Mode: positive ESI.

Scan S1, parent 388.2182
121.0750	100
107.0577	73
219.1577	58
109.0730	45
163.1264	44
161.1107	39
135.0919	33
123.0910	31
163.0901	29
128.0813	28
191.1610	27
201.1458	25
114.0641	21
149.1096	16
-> By mass alone: 135.0919 C8H11N2+, 128.0813 C5H10N3O+. Eluted at 108 s.

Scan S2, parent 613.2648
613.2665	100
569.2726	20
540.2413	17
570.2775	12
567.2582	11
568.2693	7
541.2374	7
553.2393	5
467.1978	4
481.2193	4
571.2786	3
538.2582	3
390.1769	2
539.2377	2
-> Losses from the precursor: CO2 to 569.2726, CH2O2 to 567.2582. Eluted at 141 s.

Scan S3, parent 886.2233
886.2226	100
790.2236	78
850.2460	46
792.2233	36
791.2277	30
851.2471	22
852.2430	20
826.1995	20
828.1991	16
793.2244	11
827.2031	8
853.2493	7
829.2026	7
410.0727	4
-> Losses from the precursor: HCl to 850.2460, C2H4O2 to 826.1995. Eluted at 123 s.

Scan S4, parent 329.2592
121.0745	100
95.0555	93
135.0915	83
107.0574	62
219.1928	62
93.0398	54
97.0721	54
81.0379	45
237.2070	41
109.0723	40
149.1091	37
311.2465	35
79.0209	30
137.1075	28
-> Tentative composition C21H33N2O+. Some main peaks are unassigned, so the spectrum may be mixed. Eluted at 124 s.

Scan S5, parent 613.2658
613.2650	100	precursor
569.2753	32	C33H37N4O5+ loss of CO2
540.2350	20	C31H32N4O5+•
567.2587	14	C33H35N4O5+ loss of CH2O2
570.2787	12
541.2383	7
553.2443	7	C32H33N4O5+ loss of C2H4O2
467.2040	6	C25H29N3O6+•
496.2425	6
568.2628	4
468.2056	4	C32H26N3O+ loss of C2H11NO6
539.2252	4
554.2470	3
423.2097	3
-> C34H37N4O7+; most likely C34H36N4O7 as [M+H]+. No structure assigned. Class: Tetrapyrroles and derivatives. (p = 0.77). Eluted at 145 s.
Possible structures for C34H36N4O7 [M+H]+ (probability): COC(=O)CCC1=C(C)C2=NC1=CC1=NC(=CC3=C(O)C(C)(C(=O)O)C(=CC4=NC(=C2)C(C)=C4C)N3)C(C)=C1CCC(=O)OC (in silico) (0.06) | CCC1=C(C)C2=CC3=NC(=C(C)C3=C(C)O)C=C3NC(=C(CC(=O)O)C4=NC(=CC1=N2)C(C)=C4C(=O)O)C(CCC(=O)O)C3C (in silico) (0.04) | other (0.90)

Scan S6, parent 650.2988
650.2983	100	precursor
513.3025	3
390.1355	2
594.2741	1
523.1965	1	C25H32N4NaO5S+ loss of C7H13NO
623.2839	1
544.2177	1
622.0352	1
311.2517	1	C18H35N2S+
647.3018	1
404.1200	1
436.2065	1
348.0961	1
514.2984	1
-> Tentative composition C32H45N5NaO6S+. A better scan would help confirm this. (p = 0.70). Eluted at 121 s.
Possible structures for C32H45N5O6S [M+Na]+ (probability): Ulongamide A, CCCC1NC(=O)c2csc(n2)C(C)NC(=O)C(C(C)C)N(C)C(=O)C(Cc2ccccc2)N(C)C(=O)C(C)OC(=O)C1C (0.25) | guineamide B, CC1NC(=O)C(Cc2ccccc2)N(C)C(=O)C(C(C)C)N(C)C(=O)C(C(C)C)OC(=O)C(C)C(C)NC(=O)c2csc1n2 (0.05) | other (0.70)

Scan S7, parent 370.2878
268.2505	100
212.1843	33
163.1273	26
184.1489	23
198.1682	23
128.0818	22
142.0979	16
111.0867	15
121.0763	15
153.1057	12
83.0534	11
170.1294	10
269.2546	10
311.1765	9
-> By mass alone: 128.0818 C5H10N3O+, 121.0763 C7H9N2+. Eluted at 78 s.

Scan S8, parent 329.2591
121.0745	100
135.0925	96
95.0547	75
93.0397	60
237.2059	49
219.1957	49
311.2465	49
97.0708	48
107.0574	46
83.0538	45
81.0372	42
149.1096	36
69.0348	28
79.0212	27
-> Tentative composition C21H33N2O+. Some main peaks are unassigned, so the spectrum may be mixed. Eluted at 123 s.

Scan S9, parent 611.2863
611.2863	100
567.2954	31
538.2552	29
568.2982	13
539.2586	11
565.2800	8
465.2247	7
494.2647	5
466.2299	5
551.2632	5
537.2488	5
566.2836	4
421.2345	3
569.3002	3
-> C35H39N4O6+; most likely C35H38N4O6 as [M+H]+. No structure assigned. Eluted at 154 s.

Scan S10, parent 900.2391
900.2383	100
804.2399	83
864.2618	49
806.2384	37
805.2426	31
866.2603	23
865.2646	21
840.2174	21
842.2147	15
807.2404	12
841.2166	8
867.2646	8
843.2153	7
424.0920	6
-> Losses from the precursor: HCl to 864.2618, C2H4O2 to 840.2174. Eluted at 160 s.

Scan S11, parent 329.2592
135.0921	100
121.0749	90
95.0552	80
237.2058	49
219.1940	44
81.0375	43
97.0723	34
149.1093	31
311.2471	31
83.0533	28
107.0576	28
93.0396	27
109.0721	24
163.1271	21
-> Likely Stanozolol, CC12Cc3c[nH]nc3CC1CCC1C2CCC2(C)C1CCC2(C)O or a close isomer (C21H32N2O, [M+H]+). Some main peaks are unassigned, so the spectrum may be mixed. Eluted at 126 s.

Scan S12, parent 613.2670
613.2657	100	precursor
569.2742	30	C33H37N4O5+ loss of CO2
540.2361	24
570.2776	15
567.2579	13
541.2367	9
568.2653	7
467.2055	6	C27H31O7+ loss of C7H6N4
553.2415	5
496.2436	4
468.2118	4	C25H30N3O6+ loss of C9H7NO
541.2816	3	C32H37N4O4+ loss of C2O3
554.2462	3
539.2231	3
-> C34H37N4O7+; most likely C34H36N4O7 as [M+H]+. No structure assigned. Class: Tetrapyrroles and derivatives. (p = 0.76). Eluted at 142 s.
Possible structures for C34H36N4O7 [M+H]+ (probability): COC(=O)CCC1=C(C)C2=NC1=CC1=NC(=CC3=C(O)C(C)(C(=O)O)C(=CC4=NC(=C2)C(C)=C4C)N3)C(C)=C1CCC(=O)OC (in silico) (0.06) | CCC1=C(C)C2=CC3=NC(=C(C)C3=C(C)O)C=C3NC(=C(CC(=O)O)C4=NC(=CC1=N2)C(C)=C4C(=O)O)C(CCC(=O)O)C3C (in silico) (0.04) | other (0.90)

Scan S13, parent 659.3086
659.3083	100	precursor
615.3184	20	C35H43N4O6+ loss of CO2
586.2791	17	C35H40NO7+ loss of CH3N3O
616.3239	8
587.2818	6
555.2608	6	C32H35N4O5+ loss of C4H8O3
613.3032	5	C35H41N4O6+ loss of CH2O2
595.2548	4	C34H35N4O6+ loss of C2H8O2
542.2851	3
599.2829	3
583.2905	3	C34H39N4O5+ loss of C2H4O3
513.2474	3	C29H37O8+ loss of C7H6N4
627.2849	2
585.2677	2
-> C36H43N4O8+; most likely C36H42N4O8 as [M+H]+. No structure assigned. Class: Tetrapyrroles and derivatives. (p = 0.81). Eluted at 103 s.

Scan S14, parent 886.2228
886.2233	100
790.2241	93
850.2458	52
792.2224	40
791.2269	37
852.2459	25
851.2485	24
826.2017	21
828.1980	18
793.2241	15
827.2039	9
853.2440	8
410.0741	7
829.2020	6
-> Losses from the precursor: HCl to 850.2458, C2H4O2 to 826.2017. Eluted at 129 s.

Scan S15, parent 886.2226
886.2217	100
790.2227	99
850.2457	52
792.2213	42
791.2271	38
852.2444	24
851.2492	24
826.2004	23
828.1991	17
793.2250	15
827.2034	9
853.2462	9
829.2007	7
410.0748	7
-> Losses from the precursor: HCl to 850.2457, C2H4O2 to 826.2004. Eluted at 128 s.

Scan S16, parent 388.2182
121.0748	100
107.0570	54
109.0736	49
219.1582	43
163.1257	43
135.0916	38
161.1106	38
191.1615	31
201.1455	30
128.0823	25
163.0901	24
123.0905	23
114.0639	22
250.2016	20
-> By mass alone: 135.0916 C8H11N2+. Eluted at 112 s.

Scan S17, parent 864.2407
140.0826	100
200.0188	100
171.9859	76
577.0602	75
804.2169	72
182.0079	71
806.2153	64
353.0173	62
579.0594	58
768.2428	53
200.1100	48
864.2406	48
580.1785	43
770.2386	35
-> Losses from the precursor: C2H4O2 to 804.2169. Eluted at 130 s.

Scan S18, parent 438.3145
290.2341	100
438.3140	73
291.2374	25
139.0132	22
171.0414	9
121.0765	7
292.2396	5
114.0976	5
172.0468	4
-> By mass alone: 139.0132 C5H3N2O3+, 121.0765 C7H9N2+. Eluted at 153 s.

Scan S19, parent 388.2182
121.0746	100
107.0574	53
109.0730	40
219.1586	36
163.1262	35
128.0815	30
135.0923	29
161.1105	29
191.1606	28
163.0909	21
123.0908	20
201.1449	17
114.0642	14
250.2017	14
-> By mass alone: 128.0815 C5H10N3O+. Eluted at 114 s.

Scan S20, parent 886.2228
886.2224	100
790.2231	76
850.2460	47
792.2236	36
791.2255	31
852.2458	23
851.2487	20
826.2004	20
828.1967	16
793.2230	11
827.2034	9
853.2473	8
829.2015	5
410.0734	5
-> Losses from the precursor: HCl to 850.2460, C2H4O2 to 826.2004. Eluted at 125 s.

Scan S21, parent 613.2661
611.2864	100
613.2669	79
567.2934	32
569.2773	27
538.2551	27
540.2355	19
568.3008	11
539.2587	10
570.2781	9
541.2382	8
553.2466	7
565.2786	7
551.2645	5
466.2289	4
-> Tentative composition C34H37N4O7+. A better scan would help confirm this. Eluted at 151 s.

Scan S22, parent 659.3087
659.3087	100	precursor
615.3176	23	C35H43N4O6+ loss of CO2
586.2782	19
616.3239	8
555.2623	7
587.2795	7
613.3036	5	C35H41N4O6+ loss of CH2O2
595.2545	5	C34H35N4O6+ loss of C2H8O2
614.3060	4
542.2888	4
627.2862	3
599.2854	3	C34H39N4O6+ loss of C2H4O2
585.2701	3	C33H37N4O6+ loss of C3H6O2
568.2712	2	C35H38NO6+ loss of CH5N3O2
-> C36H43N4O8+; most likely C36H42N4O8 as [M+H]+. No structure assigned. Class: Tetrapyrroles and derivatives. (p = 0.81). Eluted at 105 s.

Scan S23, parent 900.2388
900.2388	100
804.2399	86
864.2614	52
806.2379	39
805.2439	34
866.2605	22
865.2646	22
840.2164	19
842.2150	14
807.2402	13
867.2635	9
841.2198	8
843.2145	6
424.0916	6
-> Losses from the precursor: HCl to 864.2614, C2H4O2 to 840.2164. Eluted at 158 s.

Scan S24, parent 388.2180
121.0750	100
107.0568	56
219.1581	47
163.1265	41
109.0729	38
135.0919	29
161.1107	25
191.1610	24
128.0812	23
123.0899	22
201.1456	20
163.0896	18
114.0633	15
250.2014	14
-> By mass alone: 135.0919 C8H11N2+, 128.0812 C5H10N3O+. Eluted at 110 s.

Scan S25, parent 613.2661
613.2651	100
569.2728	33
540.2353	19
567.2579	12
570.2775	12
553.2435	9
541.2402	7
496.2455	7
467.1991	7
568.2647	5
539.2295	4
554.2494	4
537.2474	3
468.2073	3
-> C34H37N4O7+; most likely C34H36N4O7 as [M+H]+. No structure assigned. Eluted at 147 s.

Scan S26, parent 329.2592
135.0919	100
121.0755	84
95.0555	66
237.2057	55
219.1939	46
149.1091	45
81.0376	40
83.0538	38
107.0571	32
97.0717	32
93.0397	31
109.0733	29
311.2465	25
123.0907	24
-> Likely Stanozolol, CC12Cc3c[nH]nc3CC1CCC1C2CCC2(C)C1CCC2(C)O or a close isomer (C21H32N2O, [M+H]+). Some main peaks are unassigned, so the spectrum may be mixed. Eluted at 128 s.

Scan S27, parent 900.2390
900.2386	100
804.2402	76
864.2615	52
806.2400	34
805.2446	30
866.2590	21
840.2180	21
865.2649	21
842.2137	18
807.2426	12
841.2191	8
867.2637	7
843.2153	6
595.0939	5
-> Losses from the precursor: HCl to 864.2615, C2H4O2 to 840.2180. Eluted at 157 s.

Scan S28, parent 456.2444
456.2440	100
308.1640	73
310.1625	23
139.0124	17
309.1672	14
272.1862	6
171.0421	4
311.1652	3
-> No annotation. Eluted at 106 s.

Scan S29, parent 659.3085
659.3090	100	precursor
615.3169	21	C35H43N4O6+ loss of CO2
586.2781	19
616.3181	8
555.2629	6	C34H37NO6+•
587.2772	6	C34H39N2O7+ loss of C2H4N2O
613.2963	4
599.2886	3
627.2898	3
595.2545	3	C34H35N4O6+ loss of C2H8O2
657.2964	3
513.2497	3	C30H33N4O4+ loss of C6H10O4
585.2723	2
556.2614	2
-> C36H43N4O8+; most likely C36H42N4O8 as [M+H]+. No structure assigned. Class: Tetrapyrroles and derivatives. (p = 0.80). Eluted at 107 s.

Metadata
Sample origin: Moorena bouillonii
Mass spectrometer: impact HD
Study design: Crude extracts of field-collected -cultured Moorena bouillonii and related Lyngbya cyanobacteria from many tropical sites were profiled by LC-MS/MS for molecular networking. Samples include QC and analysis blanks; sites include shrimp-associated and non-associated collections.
Run details: extract: dichloromethane-methanol (2:1); shrimp association: shrimp; setting: Solomon Islands; material: cyanobacterial biomass
Data set: Moorena bouillonii extracts
MassIVE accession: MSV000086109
